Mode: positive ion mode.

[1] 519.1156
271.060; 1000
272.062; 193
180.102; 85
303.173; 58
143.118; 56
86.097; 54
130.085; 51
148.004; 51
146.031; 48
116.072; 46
Ion formula probably C24H23O13+. This scan alone may not settle the call. Elutes at 4.0 min.
Peaks:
  271.060 C15H11O5+

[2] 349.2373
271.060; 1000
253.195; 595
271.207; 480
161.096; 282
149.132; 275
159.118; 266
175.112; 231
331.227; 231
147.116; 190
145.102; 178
Likely formula C21H32O4 ([M+H]+, ion C21H33O4+). Likely class: Steroids and steroid derivatives. Elutes at 4.0 min.
Peaks:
  145.102 C11H13+
  149.132 C11H17+
  161.096 C11H13O+
  175.112 C12H15O+
  253.195 C19H25+
  331.227 C21H31O3+
Structure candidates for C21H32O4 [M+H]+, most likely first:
  CC(=O)C1(O)CCC2C3CCC4CC(O)CCC4(C)C3C(=O)CC21C: 0.44
  Alfadolone, CC12CC(=O)C3C(CCC4CC(O)CCC43C)C1CCC2C(=O)CO: 0.30
  CC(=O)C1(O)CCC2C3CC(=O)C4CC(O)CCC4(C)C3CCC21C: 0.06
  none of these: 0.20

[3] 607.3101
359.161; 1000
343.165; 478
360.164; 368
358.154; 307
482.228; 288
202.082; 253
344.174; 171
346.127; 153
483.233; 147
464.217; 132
Likely formula C33H42N4O7 ([M+H]+, ion C33H43N4O7+). Elutes at 4.1 min.
Peaks:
  202.082 C7H12N3O4+
  343.165 C19H23N2O4+
  344.174 C19H24N2O4+•
  346.127 C16H18N4O5+•
  359.161 C19H23N2O5+
  464.217 C26H30N3O5+
  482.228 C26H32N3O6+

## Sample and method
Species: Acinonyx jubatus
Mass spectrometer: maXis
Sample metadata: material: feces; treatment: original diet (Special Beef); method: C18 positive ESI maXis; health: healthy
Data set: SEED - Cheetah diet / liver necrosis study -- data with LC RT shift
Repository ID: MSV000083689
